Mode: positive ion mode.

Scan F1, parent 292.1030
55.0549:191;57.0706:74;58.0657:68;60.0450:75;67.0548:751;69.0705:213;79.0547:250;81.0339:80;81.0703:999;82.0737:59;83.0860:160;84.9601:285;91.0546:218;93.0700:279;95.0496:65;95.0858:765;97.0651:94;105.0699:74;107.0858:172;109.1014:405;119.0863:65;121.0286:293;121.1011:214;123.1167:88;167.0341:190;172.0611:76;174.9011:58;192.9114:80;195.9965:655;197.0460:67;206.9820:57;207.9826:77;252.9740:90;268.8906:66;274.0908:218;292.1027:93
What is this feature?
Ion formula C11H18NO8+; adduct and structure open. This scan alone may not settle the call. Estimated probability 0.91. Observed at 7.3 min.
Peak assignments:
  m/z 292.1027 precursor
  m/z 197.0460 C9H9O5+ loss of C2H9NO3
  m/z 172.0611 C7H10NO4+
  m/z 167.0341 C8H7O4+
  m/z 123.1167 C9H15+
  m/z 121.1011 C9H13+
  m/z 121.0286 C7H5O2+
  m/z 119.0863 C9H11+
  m/z 109.1014 C8H13+
  m/z 107.0858 C8H11+
  m/z 105.0699 C8H9+
  m/z 97.0651 C6H9O+
  m/z 95.0858 C7H11+
  m/z 95.0496 C6H7O+
  m/z 93.0700 C7H9+
  m/z 91.0546 C7H7+
  m/z 83.0860 C6H11+
  m/z 81.0703 C6H9+
  m/z 81.0339 C5H5O+
  m/z 79.0547 C6H7+
  m/z 69.0705 C5H9+
  m/z 67.0548 C5H7+
  m/z 60.0450 C2H6NO+
  m/z 58.0657 C3H8N+
  m/z 57.0706 C4H9+
  m/z 55.0549 C4H7+

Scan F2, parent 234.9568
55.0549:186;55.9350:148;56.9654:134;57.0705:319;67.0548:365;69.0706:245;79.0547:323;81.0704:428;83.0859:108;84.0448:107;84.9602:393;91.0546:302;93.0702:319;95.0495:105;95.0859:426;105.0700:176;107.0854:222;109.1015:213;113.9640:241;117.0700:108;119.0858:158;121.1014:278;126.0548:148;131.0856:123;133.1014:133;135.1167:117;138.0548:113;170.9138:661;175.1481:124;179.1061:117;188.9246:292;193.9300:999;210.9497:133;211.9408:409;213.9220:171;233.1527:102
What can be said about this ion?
Reads as inorganic or metal-containing ion. This scan alone may not settle the call. Estimated probability 0.78. Observed at 7.3 min.

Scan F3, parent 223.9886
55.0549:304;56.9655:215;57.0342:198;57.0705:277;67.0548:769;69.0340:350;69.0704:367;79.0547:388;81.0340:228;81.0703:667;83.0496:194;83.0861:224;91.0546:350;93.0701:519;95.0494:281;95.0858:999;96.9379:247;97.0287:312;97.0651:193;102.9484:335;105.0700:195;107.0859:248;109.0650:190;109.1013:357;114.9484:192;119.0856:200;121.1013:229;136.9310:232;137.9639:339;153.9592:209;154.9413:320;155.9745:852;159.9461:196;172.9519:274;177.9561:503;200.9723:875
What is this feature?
Reads as inorganic or metal-containing ion. This scan alone may not settle the call. Estimated probability 0.78. Observed at 7.3 min.

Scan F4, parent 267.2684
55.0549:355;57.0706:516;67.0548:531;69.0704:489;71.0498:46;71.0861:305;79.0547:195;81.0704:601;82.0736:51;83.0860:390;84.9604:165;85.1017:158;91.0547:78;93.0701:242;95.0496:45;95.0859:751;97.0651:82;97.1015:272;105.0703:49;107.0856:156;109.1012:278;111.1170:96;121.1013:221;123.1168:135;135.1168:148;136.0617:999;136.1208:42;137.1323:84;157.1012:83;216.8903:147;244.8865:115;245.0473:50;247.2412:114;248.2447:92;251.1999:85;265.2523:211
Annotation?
Ion formula C18H35O+; adduct and structure open. Estimated probability 1.00. Observed at 7.3 min.
Peak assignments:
  m/z 137.1323 C10H17+
  m/z 135.1168 C10H15+
  m/z 123.1168 C9H15+
  m/z 121.1013 C9H13+
  m/z 111.1170 C8H15+
  m/z 109.1012 C8H13+
  m/z 107.0856 C8H11+
  m/z 97.1015 C7H13+
  m/z 97.0651 C6H9O+
  m/z 95.0859 C7H11+
  m/z 93.0701 C7H9+
  m/z 85.1017 C6H13+
  m/z 83.0860 C6H11+
  m/z 81.0704 C6H9+
  m/z 79.0547 C6H7+
  m/z 71.0861 C5H11+
  m/z 71.0498 C4H7O+
  m/z 69.0704 C5H9+
  m/z 67.0548 C5H7+
  m/z 57.0706 C4H9+
  m/z 55.0549 C4H7+

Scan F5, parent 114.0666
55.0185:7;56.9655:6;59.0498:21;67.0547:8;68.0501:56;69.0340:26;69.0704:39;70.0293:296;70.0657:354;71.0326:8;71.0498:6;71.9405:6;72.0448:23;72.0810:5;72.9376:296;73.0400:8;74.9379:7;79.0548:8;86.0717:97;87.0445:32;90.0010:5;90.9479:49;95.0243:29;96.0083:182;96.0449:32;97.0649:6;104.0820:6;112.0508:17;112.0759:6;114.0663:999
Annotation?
Tentative composition C4H8N3O+. Observed at 7.4 min.

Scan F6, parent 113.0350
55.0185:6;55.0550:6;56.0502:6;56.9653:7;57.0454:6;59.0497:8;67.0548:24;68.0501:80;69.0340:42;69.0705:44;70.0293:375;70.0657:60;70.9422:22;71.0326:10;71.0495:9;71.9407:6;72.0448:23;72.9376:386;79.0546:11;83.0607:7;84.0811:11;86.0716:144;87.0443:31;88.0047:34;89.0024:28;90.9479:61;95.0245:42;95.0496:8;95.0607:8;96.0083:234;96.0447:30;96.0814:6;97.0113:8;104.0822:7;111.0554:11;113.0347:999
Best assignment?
Ion formula C4H5N2O2+; adduct and structure open. Observed at 7.4 min.

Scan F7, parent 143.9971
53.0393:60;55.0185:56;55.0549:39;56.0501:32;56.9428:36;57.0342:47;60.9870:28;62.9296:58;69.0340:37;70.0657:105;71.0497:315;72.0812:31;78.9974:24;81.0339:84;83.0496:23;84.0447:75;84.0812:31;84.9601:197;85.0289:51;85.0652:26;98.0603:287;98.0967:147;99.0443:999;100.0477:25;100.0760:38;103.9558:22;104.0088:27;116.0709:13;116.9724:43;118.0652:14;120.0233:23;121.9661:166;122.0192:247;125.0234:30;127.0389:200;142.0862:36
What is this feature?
Reads as inorganic or metal-containing ion. This scan alone may not settle the call. Estimated probability 0.78. Observed at 7.4 min.

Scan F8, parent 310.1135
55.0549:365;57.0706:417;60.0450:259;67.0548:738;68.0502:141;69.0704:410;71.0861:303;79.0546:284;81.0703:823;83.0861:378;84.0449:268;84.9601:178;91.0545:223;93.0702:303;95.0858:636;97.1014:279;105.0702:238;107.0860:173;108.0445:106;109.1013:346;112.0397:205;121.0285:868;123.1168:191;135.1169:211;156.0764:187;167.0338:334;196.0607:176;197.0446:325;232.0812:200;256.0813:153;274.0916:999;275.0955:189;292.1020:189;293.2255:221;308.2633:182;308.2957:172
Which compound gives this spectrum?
Tentatively CC(=O)NC(C(O)C(O)CO)C1OC(O)(C(=O)O)CC1O or a related isomer (C11H19NO9, [M+H]+). Class: Organooxygen compounds. Estimated probability 0.50. Observed at 7.4 min.
Chance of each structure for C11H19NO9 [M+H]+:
  30% N-acetylneuraminate, CC(=O)NC1C(O)CC(O)(C(=O)O)OC1C(O)C(O)CO
  11% Aceneuramic acid, CC(=O)NC(C(O)CC(=O)C(=O)O)C(O)C(O)C(O)CO
  9% CC(=O)NC(C(O)C(O)CO)C1OC(O)(C(=O)O)CC1O
  4% CC(=O)NC1C(C(=O)O)OC(C(O)C(O)CO)C(O)C1O
  3% CC(=O)NC1C(O)CC(O)(C(=O)O)OC(C(O)CO)C1O
  43% other
Peak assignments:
  m/z 292.1020 C11H18NO8+ loss of H2O
  m/z 274.0916 C11H16NO7+ loss of 2 H2O
  m/z 256.0813 C11H14NO6+ loss of 3 H2O
  m/z 232.0812 C9H14NO6+ loss of C2H6O3
  m/z 197.0446 C9H9O5+
  m/z 196.0607 C9H10NO4+
  m/z 167.0338 C8H7O4+
  m/z 135.1169 C10H15+
  m/z 123.1168 C9H15+
  m/z 121.0285 C7H5O2+
  m/z 112.0397 C5H6NO2+
  m/z 109.1013 C8H13+
  m/z 108.0445 C6H6NO+
  m/z 107.0860 C8H11+
  m/z 105.0702 C8H9+
  m/z 97.1014 C7H13+
  m/z 95.0858 C7H11+
  m/z 93.0702 C7H9+
  m/z 91.0545 C7H7+
  m/z 84.0449 C4H6NO+
  m/z 83.0861 C6H11+
  m/z 81.0703 C6H9+
  m/z 79.0546 C6H7+
  m/z 71.0861 C5H11+
  m/z 69.0704 C5H9+
  m/z 68.0502 C4H6N+
  m/z 67.0548 C5H7+
  m/z 60.0450 C2H6NO+
  m/z 57.0706 C4H9+
  m/z 55.0549 C4H7+

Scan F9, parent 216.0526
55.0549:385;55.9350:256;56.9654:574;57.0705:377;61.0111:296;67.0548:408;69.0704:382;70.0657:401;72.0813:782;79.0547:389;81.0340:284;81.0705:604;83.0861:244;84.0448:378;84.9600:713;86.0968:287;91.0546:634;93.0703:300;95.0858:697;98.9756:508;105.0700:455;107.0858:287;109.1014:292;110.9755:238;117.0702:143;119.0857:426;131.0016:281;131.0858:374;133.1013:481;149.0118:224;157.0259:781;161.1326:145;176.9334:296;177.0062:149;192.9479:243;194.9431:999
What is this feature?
Low-mass fragments fit 84.0448 C4H6NO+, 83.0861 C6H11+, 81.0705 C6H9+, 81.0340 C5H5O+, 79.0547 C6H7+, 72.0813 C4H10N+, 70.0657 C4H8N+, 69.0704 C5H9+, 67.0548 C5H7+, 57.0705 C4H9+, 55.0549 C4H7+. Possible markers: 84.0448 (glutamate or glutamine fragment), 70.0657 (proline immonium). No formula scored well. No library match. Observed at 7.4 min.

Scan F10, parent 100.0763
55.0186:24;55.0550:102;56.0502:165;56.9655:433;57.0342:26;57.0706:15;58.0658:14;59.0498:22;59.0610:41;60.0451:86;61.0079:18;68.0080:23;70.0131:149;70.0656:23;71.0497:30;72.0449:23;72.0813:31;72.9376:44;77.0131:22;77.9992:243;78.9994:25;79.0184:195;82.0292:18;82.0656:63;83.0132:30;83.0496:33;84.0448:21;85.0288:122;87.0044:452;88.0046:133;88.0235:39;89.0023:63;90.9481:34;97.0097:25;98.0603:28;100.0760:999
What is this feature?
C5H10NO+; most likely C5H9NO as [M+H]+. No structure assigned. Observed at 7.4 min.

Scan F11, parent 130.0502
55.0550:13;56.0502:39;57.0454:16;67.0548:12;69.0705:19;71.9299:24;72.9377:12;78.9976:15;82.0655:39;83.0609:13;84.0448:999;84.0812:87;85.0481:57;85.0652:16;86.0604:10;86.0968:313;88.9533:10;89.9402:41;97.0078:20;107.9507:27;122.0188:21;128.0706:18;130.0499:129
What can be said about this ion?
[M+H]+ of C5H7NO3; probably Pyroglutamic acid, O=C1CCC(C(=O)O)N1 or a near isomer. Class: Carboxylic acids and derivatives. Estimated probability 0.78. Observed at 7.4 min.
Chance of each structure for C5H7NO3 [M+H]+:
  44% Pyroglutamic acid, O=C1CCC(C(=O)O)N1
  3% 4-hydroxy-2,3-dihydro-1H-pyrrole-2-carboxylic acid, O=C(O)C1CC(O)=CN1
  53% other
Peak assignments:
  m/z 130.0499 precursor
  m/z 84.0448 C4H6NO+ loss of CH2O2

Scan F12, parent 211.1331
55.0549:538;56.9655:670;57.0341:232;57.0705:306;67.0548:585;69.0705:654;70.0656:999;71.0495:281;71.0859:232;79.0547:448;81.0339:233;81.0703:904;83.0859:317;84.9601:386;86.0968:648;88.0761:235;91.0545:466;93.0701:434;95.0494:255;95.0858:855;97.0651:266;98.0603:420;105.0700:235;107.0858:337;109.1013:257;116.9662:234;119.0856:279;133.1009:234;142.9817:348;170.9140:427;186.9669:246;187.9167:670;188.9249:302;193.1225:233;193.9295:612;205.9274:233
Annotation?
Neutral losses: H2O to 193.1225. Low-mass fragments fit 133.1009 C10H13+, 119.0856 C9H11+, 109.1013 C8H13+, 107.0858 C8H11+, 105.0700 C8H9+, 97.0651 C6H9O+, 95.0858 C7H11+, 93.0701 C7H9+, 91.0545 C7H7+, 88.0761 C4H10NO+, 86.0968 C5H12N+, 83.0859 C6H11+, 81.0703 C6H9+, 81.0339 C5H5O+, 79.0547 C6H7+, 71.0859 C5H11+, 71.0495 C4H7O+, 69.0705 C5H9+, 67.0548 C5H7+, 57.0705 C4H9+, 57.0341 C3H5O+, 55.0549 C4H7+. Possible markers: 91.0545 (benzyl or tropylium), 86.0968 (leucine or isoleucine immonium). No formula scored well. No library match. Observed at 7.4 min.

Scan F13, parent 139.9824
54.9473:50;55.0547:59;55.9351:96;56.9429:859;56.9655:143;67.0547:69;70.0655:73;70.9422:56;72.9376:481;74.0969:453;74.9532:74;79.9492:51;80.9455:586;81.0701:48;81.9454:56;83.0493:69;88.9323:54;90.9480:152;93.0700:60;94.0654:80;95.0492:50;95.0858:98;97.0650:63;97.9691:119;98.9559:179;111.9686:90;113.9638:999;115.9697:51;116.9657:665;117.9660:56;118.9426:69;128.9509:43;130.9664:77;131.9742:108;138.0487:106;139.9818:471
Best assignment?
Reads as inorganic or metal-containing ion. Estimated probability 0.80. Observed at 7.4 min.

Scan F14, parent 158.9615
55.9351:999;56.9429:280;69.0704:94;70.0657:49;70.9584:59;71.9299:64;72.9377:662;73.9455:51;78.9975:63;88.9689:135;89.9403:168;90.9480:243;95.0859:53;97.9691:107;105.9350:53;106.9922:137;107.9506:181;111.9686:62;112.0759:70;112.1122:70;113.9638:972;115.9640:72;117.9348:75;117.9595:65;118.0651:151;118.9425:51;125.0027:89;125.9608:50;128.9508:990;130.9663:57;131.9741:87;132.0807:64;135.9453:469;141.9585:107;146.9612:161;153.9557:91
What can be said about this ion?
Reads as inorganic or metal-containing ion. Estimated probability 0.80. Observed at 7.4 min.

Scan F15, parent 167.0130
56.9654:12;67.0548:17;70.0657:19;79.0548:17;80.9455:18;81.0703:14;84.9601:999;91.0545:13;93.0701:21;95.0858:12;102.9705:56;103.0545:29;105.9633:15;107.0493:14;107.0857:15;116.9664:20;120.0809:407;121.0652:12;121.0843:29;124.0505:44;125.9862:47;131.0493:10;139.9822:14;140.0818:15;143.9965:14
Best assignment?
Reads as calcium adduct ion (CaC5H7N2O2+). Estimated probability 0.86. Observed at 7.4 min.

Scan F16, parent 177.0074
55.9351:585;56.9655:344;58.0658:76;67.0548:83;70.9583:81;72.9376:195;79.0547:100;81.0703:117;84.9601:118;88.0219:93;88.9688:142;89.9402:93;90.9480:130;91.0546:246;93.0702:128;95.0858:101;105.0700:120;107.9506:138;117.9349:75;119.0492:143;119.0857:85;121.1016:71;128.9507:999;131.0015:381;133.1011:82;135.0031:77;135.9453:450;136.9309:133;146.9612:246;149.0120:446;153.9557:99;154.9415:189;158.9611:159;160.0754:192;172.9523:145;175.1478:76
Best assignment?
Reads as iron adduct ion (FeC2H9N4O2+). Estimated probability 0.94. Observed at 7.4 min.

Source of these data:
Species: Mus musculus
Acquired on: Q Exactive Plus
Study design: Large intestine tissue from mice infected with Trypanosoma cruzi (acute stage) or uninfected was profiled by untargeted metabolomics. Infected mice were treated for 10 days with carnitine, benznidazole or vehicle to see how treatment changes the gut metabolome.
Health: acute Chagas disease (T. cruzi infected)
Treatment: carnitine
Time: 10 days of treatment
Intestine segment position: B
Material: large intestine tissue
Dataset: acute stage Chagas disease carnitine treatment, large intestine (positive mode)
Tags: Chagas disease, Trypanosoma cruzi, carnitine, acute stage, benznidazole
